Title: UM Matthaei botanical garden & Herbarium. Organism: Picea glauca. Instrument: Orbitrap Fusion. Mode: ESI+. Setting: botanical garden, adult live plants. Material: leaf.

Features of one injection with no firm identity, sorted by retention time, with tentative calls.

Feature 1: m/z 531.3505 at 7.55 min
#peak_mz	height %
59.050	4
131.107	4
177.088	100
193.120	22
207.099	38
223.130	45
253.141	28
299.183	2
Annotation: Tentative formulas, best first: C26H52NaO9+ (score 0.27, explains 100%). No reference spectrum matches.

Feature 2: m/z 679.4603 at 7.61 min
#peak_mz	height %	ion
59.050	4	C3H7O+
131.107	5	C7H15O2+
177.089	95
193.120	32
207.099	60
223.130	100
251.126	2
253.141	76
269.172	14	C13H26NaO4+
283.152	6
297.168	3
299.183	17	C14H28NaO5+
339.216	4
369.225	7
Annotation: [M+Na]+ of C33H68O12, probably PPG (11), CC(O)COC(C)COC(C)COC(C)COC(C)COC(C)COC(C)COC(C)COC(C)COC(C)COC(C)CO. Likely class: Organooxygen compounds. Another ion of the same compound would help confirm this.

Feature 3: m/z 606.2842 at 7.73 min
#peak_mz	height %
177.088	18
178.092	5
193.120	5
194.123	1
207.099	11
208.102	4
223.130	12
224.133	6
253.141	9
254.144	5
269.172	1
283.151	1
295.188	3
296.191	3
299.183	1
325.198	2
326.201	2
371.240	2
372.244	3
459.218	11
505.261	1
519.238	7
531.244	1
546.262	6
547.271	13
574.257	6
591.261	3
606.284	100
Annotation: Precursor loses CH4O to 574.257, C2H4O2 to 546.262. No formula scored well. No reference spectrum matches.

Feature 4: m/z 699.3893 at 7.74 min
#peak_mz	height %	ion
57.034	4	C3H5O+
105.070	5	C8H9+
107.050	11	C7H7O+
121.065	2
133.065	56	C9H9O+
135.081	100	C9H11O+
147.080	7	C10H11O+
151.075	4	C9H11O2+
161.096	3
173.096	24	C12H13O+
175.112	4	C12H15O+
191.107	8	C12H15O2+
209.117	6	C12H17O3+
265.180	3
285.148	4	C18H21O3+
325.180	41	C21H25O3+
327.195	4	C21H27O3+
419.221	3
457.238	12	C30H33O4+
Annotation: Tentatively CCCCOCC(O)COc1ccc(C(C)(C)c2ccc(OCC(O)COc3ccc(C(C)(C)c4ccc(OCC5CO5)cc4)cc3)cc2)cc1 or a related isomer (C43H54O8, [M+H]+). Likely class: Benzene and substituted derivatives.
Candidates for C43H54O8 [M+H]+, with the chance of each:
CCCCOCC(O)COc1ccc(C(C)(C)c2ccc(OCC(O)COc3ccc(C(C)(C)c4ccc(OCC5CO5)cc4)cc3)cc2)cc1 (40%)
CC(C)COCC(O)COc1ccc(C(C)(C)c2ccc(OCC(O)COc3ccc(C(C)(C)c4ccc(OCC5CO5)cc4)cc3)cc2)cc1 (12%)
other (48%)

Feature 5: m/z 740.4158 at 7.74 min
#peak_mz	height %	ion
56.050	9	C3H6N+
57.034	2
75.045	2
98.060	8	C5H8NO+
107.050	3
131.107	4	C7H15O2+
133.065	3
135.081	89	C9H11O+
147.080	4	C10H11O+
161.096	6	C11H13O+
173.096	18	C12H13O+
175.112	3
190.123	2
191.107	7	C12H15O2+
209.117	2
232.133	18	C14H18NO2+
265.180	29	C16H25O3+
325.180	25	C21H25O3+
419.222	8	C27H31O4+
457.238	5	C30H33O4+
516.275	16	C32H38NO5+
599.506	3
740.416	100	precursor
Annotation: Ion formula probably C45H58NO8+.

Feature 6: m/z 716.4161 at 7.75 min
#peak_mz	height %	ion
57.071	2
75.045	3
95.086	2
107.050	4
121.065	2
131.107	4	C7H15O2+
133.065	9	C9H9O+
135.081	100	C9H11O+
147.080	5	C10H11O+
159.080	3
161.096	3
173.096	17	C12H13O+
175.112	3
191.107	30	C12H15O2+
209.117	5	C12H17O3+
265.180	16	C16H25O3+
267.138	2
325.180	30	C21H25O3+
327.195	6	C21H27O3+
419.222	9	C27H31O4+
457.238	6	C30H33O4+
475.248	11	C30H35O5+
493.258	2
549.321	6	C34H45O6+
575.504	21
Annotation: Tentatively CCCCOCC(O)COc1ccc(C(C)(C)c2ccc(OCC(O)COc3ccc(C(C)(C)c4ccc(OCC5CO5)cc4)cc3)cc2)cc1 or a related isomer (C43H54O8, [M+NH4]+). Likely class: Benzene and substituted derivatives.
Candidates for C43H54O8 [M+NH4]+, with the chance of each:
CCCCOCC(O)COc1ccc(C(C)(C)c2ccc(OCC(O)COc3ccc(C(C)(C)c4ccc(OCC5CO5)cc4)cc3)cc2)cc1 (37%)
CC(C)COCC(O)COc1ccc(C(C)(C)c2ccc(OCC(O)COc3ccc(C(C)(C)c4ccc(OCC5CO5)cc4)cc3)cc2)cc1 (15%)
other (48%)

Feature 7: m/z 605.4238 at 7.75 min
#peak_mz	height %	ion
131.107	2
177.088	100
193.120	27
207.099	64
223.130	74
253.141	53
265.178	3
269.172	6	C13H26NaO4+
283.152	6
295.188	24
299.183	7	C14H28NaO5+
325.199	18
341.229	4
369.225	5
371.241	14	C18H36NaO6+
411.273	3
545.256	6
Annotation: Tentatively Polidocanol, CCCCCCCCCCCCOCCOCCOCCOCCOCCOCCOCCOCCOCCO or a related isomer (C30H62O10, [M+Na]+). Another ion of the same compound would help confirm this.

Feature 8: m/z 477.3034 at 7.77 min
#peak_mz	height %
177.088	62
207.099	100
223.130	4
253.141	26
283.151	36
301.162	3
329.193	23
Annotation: No formula scored well. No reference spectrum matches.

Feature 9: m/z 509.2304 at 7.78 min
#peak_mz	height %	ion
57.071	9	C4H9+
66.981	3
71.086	5	C5H11+
79.018	3
81.070	5	C6H9+
89.060	9	C4H9O2+
91.999	3
109.102	4	C8H13+
113.000	100	CH6O4P+
133.086	6	C6H13O3+
135.081	6	C9H11O+
161.096	14	C11H13O+
169.062	17	C5H14O4P+
173.096	9	C12H13O+
191.107	83	C12H15O2+
203.131	3
241.926	3
385.402	3
440.904	4
451.499	4
Annotation: Ion formula probably C26H38O8P+.

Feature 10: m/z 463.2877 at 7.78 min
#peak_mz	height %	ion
163.073	28	C6H7N6+
177.088	47	C7H9N6+
207.099	100	C8H11N6O+
239.125	15
253.141	39
269.136	20	C9H21N2O7+
283.151	23	C10H23N2O7+
301.162	2
315.178	12	C12H23N6O4+
329.193	4
Annotation: Ion formula probably C19H39N6O7+.

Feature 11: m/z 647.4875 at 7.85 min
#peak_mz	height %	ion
79.016	5	C3H4NaO+
139.037	5	C5H8NaO3+
153.053	3
198.050	6
209.114	6	C10H18NaO3+
211.058	6	C8H12NaO5+
223.131	8	C11H20NaO3+
247.130	5	C13H20NaO3+
263.163	4	C14H24NaO3+
303.157	5	C16H24NaO4+
313.275	4	C19H37O3+
317.209	6	C18H30NaO3+
335.220	14
335.257	6
373.236	4
391.245	8	C21H36NaO5+
407.277	16
421.292	4
463.340	6
477.357	3
507.366	6
517.387	6	C30H54NaO5+
518.394	25
531.405	4
550.387	3
559.397	100	C32H56NaO6+ (C5H12O lost)
629.475	13	C37H66NaO6+ (H2O lost)
647.485	39	precursor
Annotation: Likely formula C37H68O7 ([M+Na]+, ion C37H68NaO7+).

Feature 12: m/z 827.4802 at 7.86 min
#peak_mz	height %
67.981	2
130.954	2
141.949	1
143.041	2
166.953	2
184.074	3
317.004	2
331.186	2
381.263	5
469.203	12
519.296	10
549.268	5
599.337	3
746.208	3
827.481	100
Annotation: Ion formula C43H71O15+; adduct and structure open. Another ion of the same compound would help confirm this.

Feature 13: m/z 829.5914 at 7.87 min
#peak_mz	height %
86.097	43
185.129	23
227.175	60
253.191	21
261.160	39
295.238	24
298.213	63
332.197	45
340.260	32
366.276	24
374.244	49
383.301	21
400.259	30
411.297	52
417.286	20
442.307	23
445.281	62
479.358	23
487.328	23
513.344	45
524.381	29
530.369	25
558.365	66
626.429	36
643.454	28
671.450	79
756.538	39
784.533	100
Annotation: Precursor loses C2H7N to 784.533. Small ions: 86.097 C5H12N+. Often a marker: 86.097 (leucine or isoleucine immonium); isomers are possible. No formula scored well. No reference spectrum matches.

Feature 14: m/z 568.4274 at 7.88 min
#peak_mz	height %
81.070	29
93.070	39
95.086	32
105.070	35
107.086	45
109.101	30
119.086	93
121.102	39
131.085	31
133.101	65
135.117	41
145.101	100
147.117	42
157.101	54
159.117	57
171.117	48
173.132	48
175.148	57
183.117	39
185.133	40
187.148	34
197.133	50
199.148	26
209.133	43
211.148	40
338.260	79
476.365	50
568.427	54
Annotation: Small ions: 173.132 C13H17+, 171.117 C13H15+, 159.117 C12H15+, 157.101 C12H13+, 147.117 C11H15+, 145.101 C11H13+, 135.117 C10H15+, 133.101 C10H13+, 131.085 C10H11+, 121.102 C9H13+, 119.086 C9H11+, 109.101 C8H13+, 107.086 C8H11+, 105.070 C8H9+, 95.086 C7H11+, 93.070 C7H9+, 81.070 C6H9+. Tentative formulas, best first: C36H59NO2P+ (score 0.13, explains 100%). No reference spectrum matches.

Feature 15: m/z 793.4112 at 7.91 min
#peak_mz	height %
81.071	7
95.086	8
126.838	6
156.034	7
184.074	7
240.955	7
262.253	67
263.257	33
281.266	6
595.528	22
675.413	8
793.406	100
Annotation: Small ions: 95.086 C7H11+, 81.071 C6H9+. No formula scored well. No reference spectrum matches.

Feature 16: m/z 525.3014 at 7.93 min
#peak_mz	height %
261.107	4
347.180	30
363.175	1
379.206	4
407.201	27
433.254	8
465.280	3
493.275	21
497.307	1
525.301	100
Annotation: Precursor loses CH4O to 493.275, C2H4O2 to 465.280. No formula scored well. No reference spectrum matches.

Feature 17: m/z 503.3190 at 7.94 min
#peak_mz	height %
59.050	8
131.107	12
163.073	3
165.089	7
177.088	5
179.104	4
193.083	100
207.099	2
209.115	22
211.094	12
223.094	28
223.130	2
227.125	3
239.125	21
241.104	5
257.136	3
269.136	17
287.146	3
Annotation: Small ions: 131.107 C7H15O2+, 59.050 C3H7O+. No formula scored well. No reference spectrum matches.

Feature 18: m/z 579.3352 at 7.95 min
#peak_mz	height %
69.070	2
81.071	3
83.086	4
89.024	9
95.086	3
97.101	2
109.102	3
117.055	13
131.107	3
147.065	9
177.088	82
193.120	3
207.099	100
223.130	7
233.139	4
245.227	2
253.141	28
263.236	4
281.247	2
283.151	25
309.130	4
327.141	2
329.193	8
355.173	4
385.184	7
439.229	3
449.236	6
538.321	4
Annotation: Small ions: 117.055 C5H9O3+, 89.024 C3H5O3+. No formula scored well. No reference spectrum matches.

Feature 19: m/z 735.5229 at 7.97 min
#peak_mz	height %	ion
59.050	4	C3H7O+
131.107	6	C7H15O2+
177.088	79
193.120	71
207.099	22
209.151	3
223.130	100
239.161	7	C12H24NaO3+
253.141	28
267.156	3
269.172	18	C13H26NaO4+
309.203	2
339.215	3
Annotation: Ion formula probably C37H76NaO12+. Another ion of the same compound would help confirm this.
